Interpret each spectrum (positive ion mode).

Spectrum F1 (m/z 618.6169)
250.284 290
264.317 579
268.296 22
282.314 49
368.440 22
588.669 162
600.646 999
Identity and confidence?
Composition C41H80NO2+; not identified further. This scan alone may not settle the call. Much of the strong signal is not assigned to this ion. Retention 24.8 min.

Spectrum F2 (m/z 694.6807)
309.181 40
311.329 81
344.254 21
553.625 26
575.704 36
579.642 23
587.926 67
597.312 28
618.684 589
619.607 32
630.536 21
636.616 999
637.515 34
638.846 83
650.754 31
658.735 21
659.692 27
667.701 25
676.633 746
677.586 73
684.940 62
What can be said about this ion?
Reads as inorganic or metal-containing ion. (p = 0.65). Retention 24.8 min.

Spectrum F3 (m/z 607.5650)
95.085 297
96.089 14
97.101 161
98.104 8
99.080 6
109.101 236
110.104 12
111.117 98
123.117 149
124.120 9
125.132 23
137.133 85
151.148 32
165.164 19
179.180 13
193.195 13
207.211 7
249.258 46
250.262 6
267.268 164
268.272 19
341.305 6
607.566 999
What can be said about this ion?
Composition C39H75O4+; not identified further. Likely class: Glycerolipids. (p = 1.00). Retention 24.9 min.
Peaks: 95.085 = C7H11+ | 97.101 = C7H13+ | 109.101 = C8H13+ | 111.117 = C8H15+ | 123.117 = C9H15+ | 125.132 = C9H17+ | 137.133 = C10H17+ | 151.148 = C11H19+ | 165.164 = C12H21+ | 179.180 = C13H23+ | 193.195 = C14H25+ | 249.258 = C18H33+ | 267.268 = C18H35O+ | 607.566 = C39H75O4+ (precursor)

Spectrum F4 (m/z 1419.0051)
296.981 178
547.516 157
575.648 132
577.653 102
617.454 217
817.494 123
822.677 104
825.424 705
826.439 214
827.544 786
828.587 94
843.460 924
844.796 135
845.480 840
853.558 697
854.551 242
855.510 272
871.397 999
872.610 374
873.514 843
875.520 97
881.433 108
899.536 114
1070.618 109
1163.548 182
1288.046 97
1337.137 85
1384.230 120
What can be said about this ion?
Tentative composition C77H146NO17P2+. This scan alone may not settle the call. Much of the strong signal is not assigned to this ion. Retention 25.0 min.

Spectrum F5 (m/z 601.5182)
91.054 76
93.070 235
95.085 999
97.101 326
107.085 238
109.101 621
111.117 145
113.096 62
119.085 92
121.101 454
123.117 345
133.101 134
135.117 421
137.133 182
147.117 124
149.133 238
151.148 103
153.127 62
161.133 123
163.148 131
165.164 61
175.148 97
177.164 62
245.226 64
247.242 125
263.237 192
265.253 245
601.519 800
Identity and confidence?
Ion C39H69O4+, likely [M+H-H2O]+ of C39H70O5; structure open. (p = 0.84). Retention 25.0 min.
Peaks: 91.054 = C7H7+ | 93.070 = C7H9+ | 95.085 = C7H11+ | 97.101 = C7H13+ | 107.085 = C8H11+ | 109.101 = C8H13+ | 111.117 = C8H15+ | 113.096 = C7H13O+ | 119.085 = C9H11+ | 121.101 = C9H13+ | 123.117 = C9H15+ | 133.101 = C10H13+ | 135.117 = C10H15+ | 137.133 = C10H17+ | 147.117 = C11H15+ | 149.133 = C11H17+ | 151.148 = C11H19+ | 153.127 = C10H17O+ | 161.133 = C12H17+ | 163.148 = C12H19+ | 165.164 = C12H21+ | 175.148 = C13H19+ | 177.164 = C13H21+ | 245.226 = C18H29+ | 247.242 = C18H31+ | 263.237 = C18H31O+ | 265.253 = C18H33O+ | 601.519 = C39H69O4+ (precursor)

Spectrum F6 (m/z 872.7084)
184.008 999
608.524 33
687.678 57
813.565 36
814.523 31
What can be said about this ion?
Composition C50H99NO8P+; not identified further. This scan alone may not settle the call. (p = 0.98). Retention 25.1 min.
Peaks: 687.678 = C43H92O3P+

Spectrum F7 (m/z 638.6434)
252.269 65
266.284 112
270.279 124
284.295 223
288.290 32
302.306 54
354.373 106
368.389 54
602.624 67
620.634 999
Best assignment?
Likely the lipid Cer 41:0;O2 (C41H83NO3, [M+H]+). (p = 0.81). Retention 25.1 min.
Peaks: 252.269 = C17H34N+ | 266.284 = C18H36N+ | 270.279 = C17H36NO+ | 284.295 = C18H38NO+ | 302.306 = C18H40NO2+ | 354.373 = C23H48NO+ | 368.389 = C24H50NO+ | 602.624 = C41H80NO+ (loss of 2 H2O) | 620.634 = C41H82NO2+ (loss of H2O)

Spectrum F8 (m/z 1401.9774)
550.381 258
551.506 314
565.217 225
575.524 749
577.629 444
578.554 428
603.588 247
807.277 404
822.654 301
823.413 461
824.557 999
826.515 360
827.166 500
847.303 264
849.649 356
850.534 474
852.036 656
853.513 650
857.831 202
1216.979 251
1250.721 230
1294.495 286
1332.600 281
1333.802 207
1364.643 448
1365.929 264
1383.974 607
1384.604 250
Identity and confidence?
Tentative composition C77H143O17P2+. This ion alone may not settle the call. Much of the strong signal is not assigned to this ion. Retention 25.1 min.

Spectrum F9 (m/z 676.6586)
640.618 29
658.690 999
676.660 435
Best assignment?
Composition C44H86NO3+; not identified further. This scan alone may not settle the call. Much of the strong signal is not assigned to this ion. Retention 25.2 min.

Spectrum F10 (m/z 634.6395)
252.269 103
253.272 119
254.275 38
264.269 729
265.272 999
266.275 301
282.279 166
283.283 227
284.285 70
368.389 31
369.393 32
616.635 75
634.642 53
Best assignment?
Tentative composition C42H82NO2+. The selected precursor is its M+2 isotope peak. Retention 25.2 min.

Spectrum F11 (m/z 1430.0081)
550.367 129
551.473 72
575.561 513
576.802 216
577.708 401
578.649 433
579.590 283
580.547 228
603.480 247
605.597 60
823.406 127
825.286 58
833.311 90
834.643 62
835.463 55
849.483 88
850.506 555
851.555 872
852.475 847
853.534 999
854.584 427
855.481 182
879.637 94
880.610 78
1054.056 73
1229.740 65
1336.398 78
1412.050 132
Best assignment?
Tentative composition C79H147O17P2+. This ion alone may not settle the call. Much of the strong signal is not assigned to this ion. Retention 25.2 min.

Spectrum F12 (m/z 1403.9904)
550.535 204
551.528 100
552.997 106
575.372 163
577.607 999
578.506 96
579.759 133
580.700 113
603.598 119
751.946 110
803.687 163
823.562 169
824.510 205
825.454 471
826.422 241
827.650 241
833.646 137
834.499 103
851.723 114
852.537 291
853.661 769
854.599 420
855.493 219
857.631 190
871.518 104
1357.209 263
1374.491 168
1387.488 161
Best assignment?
Tentative composition C77H145O17P2+. This ion alone may not settle the call. Much of the strong signal is not assigned to this ion. Retention 25.2 min.

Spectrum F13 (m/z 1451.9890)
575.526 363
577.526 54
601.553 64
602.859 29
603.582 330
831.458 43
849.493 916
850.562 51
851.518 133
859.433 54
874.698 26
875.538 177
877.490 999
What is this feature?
Tentative composition C79H146NaO17P2+. This scan alone may not settle the call. Much of the strong signal is not assigned to this ion. Retention 25.3 min.

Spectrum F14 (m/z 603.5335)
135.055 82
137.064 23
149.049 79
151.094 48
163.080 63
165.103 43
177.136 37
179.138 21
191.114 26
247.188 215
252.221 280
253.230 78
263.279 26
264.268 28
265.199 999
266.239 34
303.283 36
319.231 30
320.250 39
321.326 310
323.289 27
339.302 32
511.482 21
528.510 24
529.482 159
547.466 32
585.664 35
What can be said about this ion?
Composition C39H71O4+; not identified further. This scan alone may not settle the call. Retention 25.3 min.

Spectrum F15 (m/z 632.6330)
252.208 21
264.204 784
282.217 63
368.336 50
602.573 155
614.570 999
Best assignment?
Composition C42H82NO2+; not identified further. This scan alone may not settle the call. Much of the strong signal is not assigned to this ion. Retention 25.3 min.

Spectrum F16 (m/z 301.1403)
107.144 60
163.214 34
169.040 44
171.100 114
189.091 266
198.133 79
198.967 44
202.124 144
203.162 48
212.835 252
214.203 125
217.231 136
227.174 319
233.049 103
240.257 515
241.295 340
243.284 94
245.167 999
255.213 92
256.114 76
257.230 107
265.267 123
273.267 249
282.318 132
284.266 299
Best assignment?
Composition C16H22NaO4+; not identified further. This ion alone may not settle the call. Retention 25.3 min.

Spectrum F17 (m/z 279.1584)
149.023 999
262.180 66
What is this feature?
Ion C16H23O4+, likely [M+H]+ of C16H22O4; structure open. Likely class: Benzene and substituted derivatives. (p = 0.77). Retention 25.3 min.
Peaks: 149.023 = C8H5O3+
Candidates for C16H22O4 [M+H]+, with the chance of each: Dibutyl phthalate, CCCCOC(=O)c1ccccc1C(=O)OCCCC: 0.27 | Diisobutyl phthalate, CC(C)COC(=O)c1ccccc1C(=O)OCC(C)C: 0.09 | Octyl hydrogen phthalate, CCCCCCCCOC(=O)c1ccccc1C(=O)O: 0.07 | none of these: 0.57

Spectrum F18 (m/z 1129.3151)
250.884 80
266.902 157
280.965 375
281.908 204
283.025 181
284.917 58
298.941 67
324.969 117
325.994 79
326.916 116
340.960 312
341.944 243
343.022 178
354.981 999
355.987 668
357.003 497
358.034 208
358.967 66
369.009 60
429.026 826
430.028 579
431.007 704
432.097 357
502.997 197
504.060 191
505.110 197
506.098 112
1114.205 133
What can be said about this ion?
Reads as siloxane background ion. This scan alone may not settle the call. (p = 0.93). Retention 25.4 min.

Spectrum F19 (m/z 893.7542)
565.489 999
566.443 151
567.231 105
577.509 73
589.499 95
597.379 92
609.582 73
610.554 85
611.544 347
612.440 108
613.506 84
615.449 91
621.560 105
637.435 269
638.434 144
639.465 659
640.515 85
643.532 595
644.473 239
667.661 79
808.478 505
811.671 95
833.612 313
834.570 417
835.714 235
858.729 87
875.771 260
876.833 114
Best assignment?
Composition C53H101N2O8+; not identified further. This ion alone may not settle the call. Retention 25.6 min.

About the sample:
Species: Homo sapiens
MS platform: LTQ Orbitrap Velos
Material: cultured cells (lipid extract)
Treatment: Zika virus infection
Method: positive ion mode lipidomics, LC-MS/MS
Strain: Huh7 cell line
Time: 48 h post infection
Study: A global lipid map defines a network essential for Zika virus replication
Tags: lipidomics, Zika virus
Repository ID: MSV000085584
